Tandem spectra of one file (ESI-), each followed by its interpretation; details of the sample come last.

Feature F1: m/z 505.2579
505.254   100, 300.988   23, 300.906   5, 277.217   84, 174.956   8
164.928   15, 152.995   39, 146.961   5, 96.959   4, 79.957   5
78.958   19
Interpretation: Ion formula C24H42O9P-; adduct and structure open. Eluted at 8.7 min. Collision energy 40.

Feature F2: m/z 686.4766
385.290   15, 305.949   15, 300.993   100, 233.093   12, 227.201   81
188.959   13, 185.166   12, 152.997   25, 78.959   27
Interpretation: Ion formula probably C37H69NO8P-. Class: Glycerophospholipids. Estimated probability 0.71. Eluted at 8.7 min. Collision energy 40.
Peak formulas, by exact mass: 233.093 C10H18O4P-; 227.201 C14H27O2-; 78.959 O3P-

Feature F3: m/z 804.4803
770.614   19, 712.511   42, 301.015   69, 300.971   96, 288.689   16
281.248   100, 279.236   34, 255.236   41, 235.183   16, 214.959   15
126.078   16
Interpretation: Ion formula probably C42H72NNaO10P-. This ion alone may not settle the call. The spectrum may be mixed. Eluted at 8.7 min. Collision energy 40.

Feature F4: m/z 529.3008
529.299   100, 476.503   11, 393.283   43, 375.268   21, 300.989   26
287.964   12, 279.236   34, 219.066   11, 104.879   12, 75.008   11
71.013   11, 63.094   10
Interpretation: Ion formula C27H45O10-; adduct and structure open. A better scan would help confirm this. Eluted at 8.7 min. Collision energy 40.

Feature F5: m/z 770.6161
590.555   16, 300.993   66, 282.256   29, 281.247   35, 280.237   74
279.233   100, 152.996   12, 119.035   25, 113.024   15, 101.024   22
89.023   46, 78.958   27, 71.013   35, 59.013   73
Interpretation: Ion formula probably C44H84NO9-. The spectrum may be mixed. Eluted at 8.7 min. Collision energy 40.

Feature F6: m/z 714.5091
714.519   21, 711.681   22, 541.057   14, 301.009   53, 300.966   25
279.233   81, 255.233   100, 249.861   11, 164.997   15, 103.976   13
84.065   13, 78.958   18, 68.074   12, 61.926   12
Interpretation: Ion formula C39H73NO8P-; adduct and structure open. Eluted at 8.7 min. Collision energy 40.

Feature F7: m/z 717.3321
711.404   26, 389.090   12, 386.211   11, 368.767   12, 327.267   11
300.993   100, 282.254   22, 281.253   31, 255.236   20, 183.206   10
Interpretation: Ion formula probably C32H54NaO16-. This ion alone may not settle the call. Estimated probability 0.56. Eluted at 8.7 min. Collision energy 40.
Peak formulas, by exact mass: 327.267 C23H35O-

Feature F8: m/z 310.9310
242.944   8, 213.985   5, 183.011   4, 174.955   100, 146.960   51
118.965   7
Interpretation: Likely inorganic or metal-containing ion. Estimated probability 0.80. Eluted at 8.8 min. Collision energy 40.

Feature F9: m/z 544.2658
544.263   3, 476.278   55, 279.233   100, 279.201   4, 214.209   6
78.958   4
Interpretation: Ion formula C24H44NNaO9P-; adduct and structure open. This ion alone may not settle the call. Eluted at 8.8 min. Collision energy 40.

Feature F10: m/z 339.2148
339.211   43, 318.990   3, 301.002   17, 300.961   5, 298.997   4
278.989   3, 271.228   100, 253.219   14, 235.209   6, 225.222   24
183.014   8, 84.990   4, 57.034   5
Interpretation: Ion formula probably C17H32NaO5-. This ion alone may not settle the call. Eluted at 8.8 min. Collision energy 40.

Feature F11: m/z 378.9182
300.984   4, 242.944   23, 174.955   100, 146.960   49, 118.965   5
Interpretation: Likely inorganic or metal-containing ion. Estimated probability 0.80. Eluted at 8.8 min. Collision energy 40.

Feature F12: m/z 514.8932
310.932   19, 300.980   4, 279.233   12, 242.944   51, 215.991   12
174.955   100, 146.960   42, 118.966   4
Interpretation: Likely inorganic or metal-containing ion. A better scan would help confirm this. Estimated probability 0.78. Eluted at 8.8 min. Collision energy 40.

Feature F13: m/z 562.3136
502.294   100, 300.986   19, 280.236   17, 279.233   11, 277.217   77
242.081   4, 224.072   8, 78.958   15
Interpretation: Ion formula probably C27H49NO9P-. A better scan would help confirm this. Eluted at 8.8 min. Collision energy 40.

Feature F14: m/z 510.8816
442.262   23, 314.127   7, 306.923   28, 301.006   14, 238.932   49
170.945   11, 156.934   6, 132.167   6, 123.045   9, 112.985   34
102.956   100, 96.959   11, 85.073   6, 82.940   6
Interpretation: Likely inorganic or metal-containing ion. Estimated probability 0.80. Eluted at 8.8 min. Collision energy 40.

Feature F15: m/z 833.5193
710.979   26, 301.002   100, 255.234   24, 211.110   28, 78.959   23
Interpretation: Ion formula probably C43H78O13P-. Eluted at 8.8 min. Collision energy 40.

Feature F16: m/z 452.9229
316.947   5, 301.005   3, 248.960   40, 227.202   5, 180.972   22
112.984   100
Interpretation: Likely inorganic or metal-containing ion. Estimated probability 0.80. Eluted at 8.8 min. Collision energy 40.

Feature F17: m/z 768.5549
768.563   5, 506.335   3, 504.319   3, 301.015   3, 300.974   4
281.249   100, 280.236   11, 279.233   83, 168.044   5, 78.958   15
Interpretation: Ion formula probably C43H79NO8P-. A better scan would help confirm this. Eluted at 8.8 min. Collision energy 40.

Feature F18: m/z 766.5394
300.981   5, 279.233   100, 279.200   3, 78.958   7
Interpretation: Ion formula probably C43H77NO8P-. This ion alone may not settle the call. Eluted at 8.8 min. Collision energy 40.

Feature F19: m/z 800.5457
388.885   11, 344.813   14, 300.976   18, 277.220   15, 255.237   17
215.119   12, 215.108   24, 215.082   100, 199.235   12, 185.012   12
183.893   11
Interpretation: Likely the lipid PC 34:3 (C42H78NO8P, [M+HCOO]-). Eluted at 8.8 min. Collision energy 40.

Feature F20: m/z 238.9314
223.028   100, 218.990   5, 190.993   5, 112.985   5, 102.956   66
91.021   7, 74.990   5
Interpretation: Reads as salt cluster ion (C3H3O6ClNa3-). A better scan would help confirm this. Estimated probability 0.92. Eluted at 8.8 min. Collision energy 40.

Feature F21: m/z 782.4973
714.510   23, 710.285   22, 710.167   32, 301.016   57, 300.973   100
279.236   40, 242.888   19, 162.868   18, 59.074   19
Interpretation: Ion formula probably C42H73NO10P-. Eluted at 8.8 min. Collision energy 40.

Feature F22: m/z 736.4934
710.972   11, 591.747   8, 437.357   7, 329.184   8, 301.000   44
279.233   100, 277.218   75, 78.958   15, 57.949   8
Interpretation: Ion formula C41H71NO8P-; adduct and structure open. A better scan would help confirm this. Eluted at 8.8 min. Collision energy 40.

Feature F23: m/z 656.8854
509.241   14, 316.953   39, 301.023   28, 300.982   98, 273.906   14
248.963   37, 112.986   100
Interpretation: Likely inorganic or metal-containing ion. A better scan would help confirm this. Estimated probability 0.78. Eluted at 8.8 min. Collision energy 40.

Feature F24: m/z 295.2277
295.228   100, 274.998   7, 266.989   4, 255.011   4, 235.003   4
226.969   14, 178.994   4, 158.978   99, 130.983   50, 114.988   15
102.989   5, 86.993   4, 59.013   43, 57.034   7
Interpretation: No annotation. Eluted at 8.8 min. Collision energy 40.

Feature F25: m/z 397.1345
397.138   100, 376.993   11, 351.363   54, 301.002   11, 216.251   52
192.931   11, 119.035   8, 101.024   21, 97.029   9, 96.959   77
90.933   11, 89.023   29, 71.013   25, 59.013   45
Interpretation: Unassigned. The spectrum may be mixed. Eluted at 8.8 min. Collision energy 40.

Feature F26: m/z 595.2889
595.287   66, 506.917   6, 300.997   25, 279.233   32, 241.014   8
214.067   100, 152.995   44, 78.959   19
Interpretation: Likely the lipid LPI 18:2 (C27H49O12P, [M-H]-). Estimated probability 0.74. Eluted at 8.8 min. Collision energy 40.
Peak formulas, by exact mass: 595.287 precursor; 152.995 C3H6O5P-; 78.959 O3P-

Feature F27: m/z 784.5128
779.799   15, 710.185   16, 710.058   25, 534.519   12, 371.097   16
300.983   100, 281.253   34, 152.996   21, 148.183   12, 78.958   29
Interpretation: Ion formula probably C42H75NO10P-. Some main peaks are unassigned, so the spectrum may be mixed. Eluted at 8.8 min. Collision energy 40.

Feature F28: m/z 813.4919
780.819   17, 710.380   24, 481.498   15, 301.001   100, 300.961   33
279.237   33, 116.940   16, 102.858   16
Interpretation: Ion formula probably C43H74O12P-. This ion alone may not settle the call. Eluted at 8.8 min. Collision energy 40.

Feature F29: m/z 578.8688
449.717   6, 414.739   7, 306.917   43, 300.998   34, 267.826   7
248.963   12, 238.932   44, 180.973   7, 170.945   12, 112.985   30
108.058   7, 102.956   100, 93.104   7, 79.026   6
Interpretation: Likely inorganic or metal-containing ion. Estimated probability 0.80. Eluted at 8.8 min. Collision energy 40.

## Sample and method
Organism: Triticum aestivum
Mass spectrometer: Thermo Q Exactive HF-X Orbitrap
Material: grain
Extract: 80% methanol
Method: negative polarity, C18
Strain: Zhengmai 7698
Run details: chromatography: Reversed phase; Thermo Hypersil GOLD C18 (100 x 2.1mm, 1.9um); sample source: wheat grains
Dataset: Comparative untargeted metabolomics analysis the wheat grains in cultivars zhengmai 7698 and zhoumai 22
